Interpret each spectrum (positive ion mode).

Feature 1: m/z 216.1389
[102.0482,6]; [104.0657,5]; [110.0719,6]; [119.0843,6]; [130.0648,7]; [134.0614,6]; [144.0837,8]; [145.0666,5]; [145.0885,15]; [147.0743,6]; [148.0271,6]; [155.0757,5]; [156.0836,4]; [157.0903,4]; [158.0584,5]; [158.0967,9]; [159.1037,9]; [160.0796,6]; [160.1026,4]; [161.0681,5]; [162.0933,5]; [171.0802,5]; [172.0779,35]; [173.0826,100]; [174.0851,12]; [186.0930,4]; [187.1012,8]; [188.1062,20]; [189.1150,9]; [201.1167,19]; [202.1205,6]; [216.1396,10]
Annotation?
Ion C14H18NO+, likely [M+H]+ of C14H17NO; structure open. This scan alone may not settle the call. (p = 0.74). RT = 143 s

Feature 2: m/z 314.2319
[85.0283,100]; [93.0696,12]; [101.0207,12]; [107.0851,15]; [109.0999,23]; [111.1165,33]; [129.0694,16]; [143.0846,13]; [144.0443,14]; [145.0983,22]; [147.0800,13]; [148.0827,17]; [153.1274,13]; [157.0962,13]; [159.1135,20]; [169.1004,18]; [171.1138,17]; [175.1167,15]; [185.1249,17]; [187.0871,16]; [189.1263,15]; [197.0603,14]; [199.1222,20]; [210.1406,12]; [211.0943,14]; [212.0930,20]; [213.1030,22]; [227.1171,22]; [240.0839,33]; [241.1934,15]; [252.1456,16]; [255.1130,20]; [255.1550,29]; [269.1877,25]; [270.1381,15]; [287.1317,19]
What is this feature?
The ion is C17H32NO4+. Some main peaks are unassigned, so the spectrum may be mixed. RT = 143 s

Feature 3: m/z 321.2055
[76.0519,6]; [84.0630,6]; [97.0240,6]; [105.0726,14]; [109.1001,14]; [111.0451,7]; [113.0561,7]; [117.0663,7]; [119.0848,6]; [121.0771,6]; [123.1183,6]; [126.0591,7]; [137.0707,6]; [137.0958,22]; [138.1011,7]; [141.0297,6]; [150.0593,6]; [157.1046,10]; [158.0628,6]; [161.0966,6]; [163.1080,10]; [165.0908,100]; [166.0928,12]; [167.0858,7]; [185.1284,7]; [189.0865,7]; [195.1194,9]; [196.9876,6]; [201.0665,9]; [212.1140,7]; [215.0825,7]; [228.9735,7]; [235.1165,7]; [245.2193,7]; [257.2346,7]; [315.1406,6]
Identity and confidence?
[M+H]+ of C19H28O4; best candidate, uncertain: 5'-Carboxy-alpha-chromanol, Cc1c(C)c2c(c(C)c1O)CCC(C)(CCCC(C)C(=O)O)O2. (p = 0.56). RT = 144 s.
Candidates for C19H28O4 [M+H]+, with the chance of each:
  5'-Carboxy-alpha-chromanol, Cc1c(C)c2c(c(C)c1O)CCC(C)(CCCC(C)C(=O)O)O2 (0.56)
  Cc1c(C)c2c(c(C)c1O)CCC(C)(CCC(=O)OC(C)C)O2 (0.09)
  none of these (0.35)

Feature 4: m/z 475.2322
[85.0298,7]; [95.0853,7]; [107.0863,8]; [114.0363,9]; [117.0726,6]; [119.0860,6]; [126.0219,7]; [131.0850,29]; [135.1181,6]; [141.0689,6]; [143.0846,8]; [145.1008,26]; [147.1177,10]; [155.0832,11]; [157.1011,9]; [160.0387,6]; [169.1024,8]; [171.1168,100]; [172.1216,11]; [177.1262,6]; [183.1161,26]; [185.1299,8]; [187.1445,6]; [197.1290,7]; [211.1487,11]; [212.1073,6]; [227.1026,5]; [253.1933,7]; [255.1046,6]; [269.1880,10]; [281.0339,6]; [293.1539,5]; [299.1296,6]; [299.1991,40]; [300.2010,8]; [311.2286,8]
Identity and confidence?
Precursor loses C6H8O6 to 299.1991. Ion C26H35O8+, likely [M+H]+ of C26H34O8; structure open. (p = 0.87). RT = 144 s

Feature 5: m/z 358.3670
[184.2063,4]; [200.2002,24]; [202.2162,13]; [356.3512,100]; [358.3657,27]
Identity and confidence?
Ion C22H48NO2+, likely [M]+ of C22H48NO2; structure open. RT = 144 s

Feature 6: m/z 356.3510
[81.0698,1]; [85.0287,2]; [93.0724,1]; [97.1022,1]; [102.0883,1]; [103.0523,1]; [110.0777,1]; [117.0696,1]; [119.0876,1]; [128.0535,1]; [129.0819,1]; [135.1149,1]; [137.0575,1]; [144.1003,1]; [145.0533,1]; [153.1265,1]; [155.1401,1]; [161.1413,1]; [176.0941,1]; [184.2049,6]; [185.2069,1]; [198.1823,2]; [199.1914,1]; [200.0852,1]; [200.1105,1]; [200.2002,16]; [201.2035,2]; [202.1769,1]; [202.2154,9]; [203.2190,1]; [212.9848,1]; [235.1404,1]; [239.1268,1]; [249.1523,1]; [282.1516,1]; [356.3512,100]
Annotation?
The ion is C22H46NO2+. This scan alone may not settle the call. (p = 0.94). RT = 145 s

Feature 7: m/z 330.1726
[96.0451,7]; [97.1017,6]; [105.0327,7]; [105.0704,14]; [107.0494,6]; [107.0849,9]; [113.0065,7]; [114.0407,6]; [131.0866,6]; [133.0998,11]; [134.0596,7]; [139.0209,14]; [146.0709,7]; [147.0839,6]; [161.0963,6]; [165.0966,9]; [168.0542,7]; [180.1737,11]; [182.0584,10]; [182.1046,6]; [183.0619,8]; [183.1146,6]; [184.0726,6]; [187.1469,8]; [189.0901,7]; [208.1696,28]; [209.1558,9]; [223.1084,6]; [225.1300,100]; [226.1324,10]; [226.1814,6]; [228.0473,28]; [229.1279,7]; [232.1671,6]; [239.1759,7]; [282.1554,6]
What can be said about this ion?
Best ion formula, uncertain: C16H28NO4S+. (p = 0.67). RT = 147 s

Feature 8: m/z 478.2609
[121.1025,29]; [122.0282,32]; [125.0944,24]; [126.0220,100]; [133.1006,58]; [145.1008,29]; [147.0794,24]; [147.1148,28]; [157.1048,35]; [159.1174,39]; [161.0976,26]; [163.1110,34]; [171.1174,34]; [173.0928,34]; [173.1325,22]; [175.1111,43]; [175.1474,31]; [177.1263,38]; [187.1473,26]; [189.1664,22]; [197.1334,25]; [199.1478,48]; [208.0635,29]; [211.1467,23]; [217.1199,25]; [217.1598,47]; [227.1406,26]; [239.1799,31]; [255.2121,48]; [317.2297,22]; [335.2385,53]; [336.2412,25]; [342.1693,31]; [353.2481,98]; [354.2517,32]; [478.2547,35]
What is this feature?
Ion C26H40NO5S+, likely [M+H]+ of C26H39NO5S; structure open. Class: Steroids and steroid derivatives. (p = 0.76). RT = 147 s.
Candidates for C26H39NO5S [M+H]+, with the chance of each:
  CC(CCC(=O)NCCS(=O)(=O)O)C1CCC2C3C=CC4=CC(=O)CCC4(C)C3CCC12C (in silico) (0.13)
  none of these (0.87)

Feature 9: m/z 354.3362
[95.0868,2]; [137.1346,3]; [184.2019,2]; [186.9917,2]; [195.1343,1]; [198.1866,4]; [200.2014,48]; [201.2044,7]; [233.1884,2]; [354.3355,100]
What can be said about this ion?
Ion C22H44NO2+, likely [M+H]+ of C22H43NO2; structure open. This scan alone may not settle the call. (p = 0.79). RT = 148 s

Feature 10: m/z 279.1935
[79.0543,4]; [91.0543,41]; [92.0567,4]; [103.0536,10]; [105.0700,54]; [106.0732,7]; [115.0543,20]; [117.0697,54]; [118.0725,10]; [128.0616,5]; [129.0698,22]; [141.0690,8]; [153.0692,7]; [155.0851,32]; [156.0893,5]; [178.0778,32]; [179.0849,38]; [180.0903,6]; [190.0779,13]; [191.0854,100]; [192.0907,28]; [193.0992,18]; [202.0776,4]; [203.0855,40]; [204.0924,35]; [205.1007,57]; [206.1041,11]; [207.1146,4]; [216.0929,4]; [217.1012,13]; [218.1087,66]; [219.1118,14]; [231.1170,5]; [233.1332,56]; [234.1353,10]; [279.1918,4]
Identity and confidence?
Small ions: 117.0697 C9H9+, 103.0536 C8H7+, 91.0543 C7H7+. No formula scored well. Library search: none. RT = 150 s

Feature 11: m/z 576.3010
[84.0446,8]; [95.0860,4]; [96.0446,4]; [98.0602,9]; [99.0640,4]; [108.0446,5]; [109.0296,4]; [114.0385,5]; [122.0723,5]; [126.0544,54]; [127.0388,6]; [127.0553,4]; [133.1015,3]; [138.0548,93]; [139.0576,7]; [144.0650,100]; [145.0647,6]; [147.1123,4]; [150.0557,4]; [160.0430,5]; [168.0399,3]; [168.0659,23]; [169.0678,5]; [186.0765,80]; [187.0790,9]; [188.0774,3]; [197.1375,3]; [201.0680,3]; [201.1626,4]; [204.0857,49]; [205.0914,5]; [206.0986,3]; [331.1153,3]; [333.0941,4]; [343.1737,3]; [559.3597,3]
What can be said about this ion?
Best ion formula, uncertain: C27H46NO12+. (p = 0.75). RT = 150 s

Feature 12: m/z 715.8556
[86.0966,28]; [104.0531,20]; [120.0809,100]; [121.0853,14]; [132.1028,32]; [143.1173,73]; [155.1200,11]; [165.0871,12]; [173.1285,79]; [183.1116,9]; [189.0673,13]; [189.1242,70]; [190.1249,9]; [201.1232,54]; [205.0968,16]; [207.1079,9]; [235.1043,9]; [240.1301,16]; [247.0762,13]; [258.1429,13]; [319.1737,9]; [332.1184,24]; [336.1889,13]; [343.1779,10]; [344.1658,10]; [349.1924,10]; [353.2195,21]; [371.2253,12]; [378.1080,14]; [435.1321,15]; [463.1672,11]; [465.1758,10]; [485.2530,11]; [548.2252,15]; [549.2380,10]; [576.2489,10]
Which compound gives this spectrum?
Small ions: 173.1285 C8H17N2O2+, 143.1173 C7H15N2O+, 120.0809 C8H10N+. No formula scored well. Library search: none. RT = 151 s

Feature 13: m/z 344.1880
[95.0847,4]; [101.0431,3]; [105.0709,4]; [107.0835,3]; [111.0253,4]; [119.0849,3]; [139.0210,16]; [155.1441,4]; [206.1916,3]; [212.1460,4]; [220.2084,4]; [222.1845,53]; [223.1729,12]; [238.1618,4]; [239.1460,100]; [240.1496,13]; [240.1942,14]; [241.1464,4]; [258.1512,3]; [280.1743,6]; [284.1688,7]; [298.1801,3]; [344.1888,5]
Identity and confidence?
Best ion formula, uncertain: C17H30NO4S+. (p = 0.57). RT = 152 s

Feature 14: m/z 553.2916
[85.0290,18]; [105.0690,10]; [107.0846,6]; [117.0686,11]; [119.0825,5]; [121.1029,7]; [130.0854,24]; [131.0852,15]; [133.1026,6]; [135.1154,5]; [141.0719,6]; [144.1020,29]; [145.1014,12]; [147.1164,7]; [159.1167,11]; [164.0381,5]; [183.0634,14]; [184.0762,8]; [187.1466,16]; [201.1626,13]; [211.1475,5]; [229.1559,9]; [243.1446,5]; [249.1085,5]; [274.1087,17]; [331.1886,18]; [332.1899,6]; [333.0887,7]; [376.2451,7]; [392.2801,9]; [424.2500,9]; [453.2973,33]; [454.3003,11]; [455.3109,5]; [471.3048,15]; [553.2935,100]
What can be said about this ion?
Precursor loses C5H7NO3 to 424.2500. Small ions: 145.1014 C11H13+, 144.1020 C7H14NO2+, 131.0852 C10H11+. No formula scored well. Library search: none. RT = 152 s

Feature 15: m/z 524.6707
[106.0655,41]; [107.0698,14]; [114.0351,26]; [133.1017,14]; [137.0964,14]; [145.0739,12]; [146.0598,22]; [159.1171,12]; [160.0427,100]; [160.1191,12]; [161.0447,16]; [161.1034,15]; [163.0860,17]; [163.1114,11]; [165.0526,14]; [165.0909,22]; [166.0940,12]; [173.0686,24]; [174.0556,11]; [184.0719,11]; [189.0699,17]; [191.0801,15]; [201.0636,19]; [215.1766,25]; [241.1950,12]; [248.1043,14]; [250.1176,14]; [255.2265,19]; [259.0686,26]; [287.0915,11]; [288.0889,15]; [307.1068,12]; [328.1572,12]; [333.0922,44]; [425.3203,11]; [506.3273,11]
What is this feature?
Small ions: 165.0909 C10H13O2+, 137.0964 C9H13O+, 106.0655 C7H8N+. No formula scored well. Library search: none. RT = 157 s

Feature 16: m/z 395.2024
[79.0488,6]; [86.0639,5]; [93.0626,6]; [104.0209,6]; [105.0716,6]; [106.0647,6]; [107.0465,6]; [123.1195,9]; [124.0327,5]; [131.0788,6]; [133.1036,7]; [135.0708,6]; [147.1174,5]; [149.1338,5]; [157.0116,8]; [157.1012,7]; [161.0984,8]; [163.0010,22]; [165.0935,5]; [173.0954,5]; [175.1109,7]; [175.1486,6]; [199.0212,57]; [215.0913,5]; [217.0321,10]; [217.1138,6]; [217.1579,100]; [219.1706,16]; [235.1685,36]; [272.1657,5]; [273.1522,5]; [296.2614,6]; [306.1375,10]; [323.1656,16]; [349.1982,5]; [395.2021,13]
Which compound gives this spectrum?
Precursor loses C6H8O6 to 219.1706. Best ion formula, uncertain: C19H32NaO7+. This scan alone may not settle the call. (p = 0.75). RT = 158 s

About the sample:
Organism or sample type: Mus musculus
MS platform: impact
Study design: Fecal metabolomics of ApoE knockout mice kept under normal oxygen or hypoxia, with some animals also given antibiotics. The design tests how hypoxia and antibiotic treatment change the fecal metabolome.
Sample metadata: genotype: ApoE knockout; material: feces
Dataset: ApoE-Knockout Mice Hypoxia Antibiotics
Accession: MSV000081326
